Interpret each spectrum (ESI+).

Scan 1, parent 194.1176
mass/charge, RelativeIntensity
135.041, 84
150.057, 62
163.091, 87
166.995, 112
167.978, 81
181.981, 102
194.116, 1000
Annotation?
Best ion formula, uncertain: C11H16NO2+. Eluted at 598 s.

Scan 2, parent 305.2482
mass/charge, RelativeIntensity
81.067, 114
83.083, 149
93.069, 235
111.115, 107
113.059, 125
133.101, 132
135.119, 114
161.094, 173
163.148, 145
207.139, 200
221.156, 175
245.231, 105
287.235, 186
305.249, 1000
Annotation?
Composition C20H33O2+; not identified further. Eluted at 587 s.

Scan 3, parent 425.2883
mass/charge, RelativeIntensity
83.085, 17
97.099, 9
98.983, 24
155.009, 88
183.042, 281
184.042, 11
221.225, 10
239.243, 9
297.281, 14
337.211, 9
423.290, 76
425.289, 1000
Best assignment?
Tentatively Triethylene glycol bis(2-ethylhexanoate), CCCCC(CC)C(=O)OCCOCCOCCOC(=O)C(CC)CCCC or a related isomer (C22H42O6, [M+Na]+). This ion alone may not settle the call. (p = 0.68). Eluted at 597 s.
Peak assignments: 425.289 C22H42NaO6+ precursor; 83.085 C6H11+

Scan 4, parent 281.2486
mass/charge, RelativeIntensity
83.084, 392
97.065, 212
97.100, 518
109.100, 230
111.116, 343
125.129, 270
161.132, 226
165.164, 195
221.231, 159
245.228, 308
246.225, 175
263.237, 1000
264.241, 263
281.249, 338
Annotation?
Composition C18H33O2+; not identified further. This scan alone may not settle the call. Eluted at 592 s.

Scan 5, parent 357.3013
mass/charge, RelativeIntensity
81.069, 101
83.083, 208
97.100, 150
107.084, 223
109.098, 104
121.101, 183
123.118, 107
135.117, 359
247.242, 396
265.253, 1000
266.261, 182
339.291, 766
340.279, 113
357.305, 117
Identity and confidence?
Composition C21H41O4+; not identified further. This scan alone may not settle the call. (p = 0.97). Eluted at 581 s.
Peak assignments: 265.253 C18H33O+; 247.242 C18H31+; 135.117 C10H15+; 121.101 C9H13+; 97.100 C7H13+; 81.069 C6H9+

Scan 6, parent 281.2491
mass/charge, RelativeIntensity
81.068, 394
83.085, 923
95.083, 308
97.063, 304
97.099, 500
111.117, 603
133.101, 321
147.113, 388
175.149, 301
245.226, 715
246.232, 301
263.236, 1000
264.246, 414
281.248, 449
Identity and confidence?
Composition C18H33O2+; not identified further. This scan alone may not settle the call. Eluted at 591 s.

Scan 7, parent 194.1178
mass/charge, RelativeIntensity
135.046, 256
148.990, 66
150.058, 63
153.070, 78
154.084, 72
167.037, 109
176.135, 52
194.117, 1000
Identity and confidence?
Best ion formula, uncertain: C11H16NO2+. Eluted at 597 s.

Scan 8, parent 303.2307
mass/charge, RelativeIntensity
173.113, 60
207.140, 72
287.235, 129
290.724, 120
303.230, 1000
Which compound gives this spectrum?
Best ion formula, uncertain: C18H32NaO2+. Eluted at 591 s.

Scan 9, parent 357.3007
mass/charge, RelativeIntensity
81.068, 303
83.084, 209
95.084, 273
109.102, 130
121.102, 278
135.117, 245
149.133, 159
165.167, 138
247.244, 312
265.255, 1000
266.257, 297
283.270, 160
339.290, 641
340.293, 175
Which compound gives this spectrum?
Composition C21H41O4+; not identified further. This scan alone may not settle the call. Eluted at 584 s.

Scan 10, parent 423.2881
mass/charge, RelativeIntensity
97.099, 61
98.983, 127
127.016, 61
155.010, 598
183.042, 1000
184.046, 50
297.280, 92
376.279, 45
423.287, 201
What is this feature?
Ion C21H44O6P+, likely [M+H]+ of C21H43O6P; structure open. This scan alone may not settle the call. (p = 0.72). Eluted at 582 s.
Peak assignments: 423.287 C21H44O6P+ precursor; 297.280 C19H37O2+; 183.042 C5H12O5P+; 155.010 C3H8O5P+; 127.016 C2H8O4P+

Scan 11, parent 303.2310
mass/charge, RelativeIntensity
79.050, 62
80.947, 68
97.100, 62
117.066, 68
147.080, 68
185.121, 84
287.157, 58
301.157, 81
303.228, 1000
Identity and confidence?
Composition C18H32NaO2+; not identified further. This ion alone may not settle the call. Eluted at 592 s.

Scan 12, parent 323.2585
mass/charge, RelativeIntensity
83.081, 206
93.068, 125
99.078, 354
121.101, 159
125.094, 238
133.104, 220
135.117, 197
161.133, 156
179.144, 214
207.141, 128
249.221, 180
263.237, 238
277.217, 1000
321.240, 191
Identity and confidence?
Ion C20H35O3+, likely [M+H]+ of C20H34O3; structure open. (p = 0.79). Eluted at 588 s.
Peak assignments: 277.217 C18H29O2+; 263.237 C18H31O+; 249.221 C17H29O+; 179.144 C12H19O+; 135.117 C10H15+; 121.101 C9H13+

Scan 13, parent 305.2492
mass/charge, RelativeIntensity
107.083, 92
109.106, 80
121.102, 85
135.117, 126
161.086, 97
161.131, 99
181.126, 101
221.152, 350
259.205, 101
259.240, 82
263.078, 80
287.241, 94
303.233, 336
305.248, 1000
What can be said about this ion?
Composition C20H33O2+; not identified further. Eluted at 589 s.

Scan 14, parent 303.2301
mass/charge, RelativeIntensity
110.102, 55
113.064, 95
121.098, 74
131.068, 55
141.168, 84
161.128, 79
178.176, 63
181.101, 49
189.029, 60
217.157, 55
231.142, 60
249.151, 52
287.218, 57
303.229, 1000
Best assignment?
Composition C18H32NaO2+; not identified further. This ion alone may not settle the call. Eluted at 593 s.

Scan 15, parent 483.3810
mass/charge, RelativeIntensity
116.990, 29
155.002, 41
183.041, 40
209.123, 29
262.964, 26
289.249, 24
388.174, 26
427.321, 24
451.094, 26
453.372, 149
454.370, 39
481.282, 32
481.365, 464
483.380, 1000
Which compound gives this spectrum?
Best ion formula, uncertain: C30H52NaO3+. Eluted at 596 s.

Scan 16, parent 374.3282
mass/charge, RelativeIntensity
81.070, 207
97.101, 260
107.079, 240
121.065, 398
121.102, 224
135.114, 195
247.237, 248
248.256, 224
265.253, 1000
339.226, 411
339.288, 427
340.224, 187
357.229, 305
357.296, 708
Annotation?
Ion C21H44NO4+, likely [M+NH4]+ of C21H40O4; structure open. Eluted at 594 s.

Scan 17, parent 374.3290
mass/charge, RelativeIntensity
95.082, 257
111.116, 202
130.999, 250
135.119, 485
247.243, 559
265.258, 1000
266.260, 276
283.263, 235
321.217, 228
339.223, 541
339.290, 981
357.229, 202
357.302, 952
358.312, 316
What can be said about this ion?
Composition C21H44NO4+; not identified further. This scan alone may not settle the call. Much of the strong signal is not assigned to this ion. Eluted at 591 s.

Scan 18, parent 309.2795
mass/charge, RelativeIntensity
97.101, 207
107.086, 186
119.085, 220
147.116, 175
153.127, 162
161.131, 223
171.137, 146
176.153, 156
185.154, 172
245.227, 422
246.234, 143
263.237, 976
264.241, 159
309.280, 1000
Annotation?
Tentatively the lipid FA 18:2 ethyl ester (C20H36O2, [M+H]+). (p = 0.61). Eluted at 583 s.
Peak assignments: 309.280 C20H37O2+ precursor; 263.237 C18H31O+; 246.234 C18H30+•; 245.227 C18H29+; 185.154 C11H21O2+; 171.137 C10H19O2+; 161.131 C12H17+; 153.127 C10H17O+; 147.116 C11H15+; 119.085 C9H11+; 107.086 C8H11+; 97.101 C7H13+

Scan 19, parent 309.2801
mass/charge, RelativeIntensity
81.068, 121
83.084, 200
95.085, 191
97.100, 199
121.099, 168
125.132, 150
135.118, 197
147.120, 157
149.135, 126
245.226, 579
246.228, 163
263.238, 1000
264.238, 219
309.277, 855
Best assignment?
Composition C20H37O2+; not identified further. This scan alone may not settle the call. (p = 0.95). Eluted at 583 s.
Peak assignments: 309.277 C20H37O2+ precursor; 263.238 C18H31O+; 245.226 C18H29+; 135.118 C10H15+; 125.132 C9H17+; 97.100 C7H13+; 95.085 C7H11+

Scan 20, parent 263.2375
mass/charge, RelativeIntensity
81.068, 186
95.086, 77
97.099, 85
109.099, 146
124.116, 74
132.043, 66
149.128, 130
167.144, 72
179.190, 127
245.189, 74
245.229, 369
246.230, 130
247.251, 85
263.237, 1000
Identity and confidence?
Composition C18H31O+; not identified further. Possibly formed in the source. Eluted at 585 s.

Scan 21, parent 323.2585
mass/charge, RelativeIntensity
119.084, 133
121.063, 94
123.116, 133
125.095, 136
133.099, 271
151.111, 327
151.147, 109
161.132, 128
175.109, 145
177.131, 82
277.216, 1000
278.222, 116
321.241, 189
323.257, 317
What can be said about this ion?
Ion C20H35O3+, likely [M+H]+ of C20H34O3; structure open. (p = 0.73). Eluted at 587 s.
Peak assignments: 323.257 C20H35O3+ precursor; 277.216 C18H29O2+; 161.132 C12H17+; 151.111 C10H15O+; 125.095 C8H13O+; 123.116 C9H15+
Structure candidates for C20H34O3 [M+H]+, most likely first: Darutigenol, CC1(C(O)CO)C=C2CCC3C(C)(C)C(O)CCC3(C)C2CC1: 0.08; ethyl 2-acetyl-2-butyl-4,9-dimethyldeca-4,9-dienoate, C=C(C)CCCC=C(C)CC(CCCC)(C(C)=O)C(=O)OCC: 0.03; not listed: 0.89

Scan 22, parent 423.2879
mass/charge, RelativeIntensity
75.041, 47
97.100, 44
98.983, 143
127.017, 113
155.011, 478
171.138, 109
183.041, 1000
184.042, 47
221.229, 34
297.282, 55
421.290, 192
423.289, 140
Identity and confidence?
Best ion formula, uncertain: C21H44O6P+. This scan alone may not settle the call. (p = 0.77). Eluted at 596 s.
Peak assignments: 423.289 C21H44O6P+ precursor; 183.041 C5H12O5P+; 171.138 C10H19O2+; 155.011 C3H8O5P+; 98.983 H4O4P+

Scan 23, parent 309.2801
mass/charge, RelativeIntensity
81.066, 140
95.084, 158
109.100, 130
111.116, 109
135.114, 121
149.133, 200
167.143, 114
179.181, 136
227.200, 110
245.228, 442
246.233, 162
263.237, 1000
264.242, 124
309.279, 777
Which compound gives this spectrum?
Tentatively the lipid FA 18:2 ethyl ester (C20H36O2, [M+H]+). This scan alone may not settle the call. (p = 0.63). Eluted at 584 s.
Peak assignments: 309.279 C20H37O2+ precursor; 263.237 C18H31O+; 227.200 C14H27O2+; 167.143 C11H19O+; 149.133 C11H17+; 111.116 C8H15+

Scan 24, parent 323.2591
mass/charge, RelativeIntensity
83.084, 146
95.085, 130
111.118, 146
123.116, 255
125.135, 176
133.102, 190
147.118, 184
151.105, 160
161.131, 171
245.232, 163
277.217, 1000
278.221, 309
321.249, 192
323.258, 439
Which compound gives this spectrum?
Composition C20H35O3+; not identified further. Eluted at 590 s.

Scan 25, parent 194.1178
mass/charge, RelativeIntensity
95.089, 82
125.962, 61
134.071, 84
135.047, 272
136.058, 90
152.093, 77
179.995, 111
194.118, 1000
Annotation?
Best ion formula, uncertain: C11H16NO2+. Eluted at 593 s.

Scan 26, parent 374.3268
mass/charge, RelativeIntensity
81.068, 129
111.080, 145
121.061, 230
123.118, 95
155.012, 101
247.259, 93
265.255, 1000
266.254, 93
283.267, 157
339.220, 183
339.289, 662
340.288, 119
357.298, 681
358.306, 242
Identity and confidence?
Composition C21H44NO4+; not identified further. This scan alone may not settle the call. Eluted at 592 s.

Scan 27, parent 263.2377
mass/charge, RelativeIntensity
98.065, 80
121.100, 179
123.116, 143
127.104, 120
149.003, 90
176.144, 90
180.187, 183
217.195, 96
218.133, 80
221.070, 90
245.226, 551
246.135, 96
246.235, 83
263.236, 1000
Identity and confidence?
Best ion formula, uncertain: C18H31O+. Possibly formed in the source. Eluted at 586 s.

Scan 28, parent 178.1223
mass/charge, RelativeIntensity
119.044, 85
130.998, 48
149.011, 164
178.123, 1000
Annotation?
Best ion formula, uncertain: C11H16NO+. This scan alone may not settle the call. Eluted at 598 s.

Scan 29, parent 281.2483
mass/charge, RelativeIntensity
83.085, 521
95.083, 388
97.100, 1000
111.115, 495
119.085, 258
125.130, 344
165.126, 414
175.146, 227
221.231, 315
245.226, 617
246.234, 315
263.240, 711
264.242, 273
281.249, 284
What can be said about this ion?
Composition C18H33O2+; not identified further. This scan alone may not settle the call. Eluted at 590 s.

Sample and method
Source: Mus musculus
Instrument: maXis
Preparation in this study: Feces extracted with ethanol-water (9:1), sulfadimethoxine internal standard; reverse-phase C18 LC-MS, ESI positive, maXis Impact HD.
Material: feces
Method: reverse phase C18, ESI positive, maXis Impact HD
Antibiotics: none
Time: 11 months
Treatment: normal chow diet
Strain: C57Bl/6
Health: no IgA
Genotype: Iga knockout
Extract: ethanol-water (9:1)
Study: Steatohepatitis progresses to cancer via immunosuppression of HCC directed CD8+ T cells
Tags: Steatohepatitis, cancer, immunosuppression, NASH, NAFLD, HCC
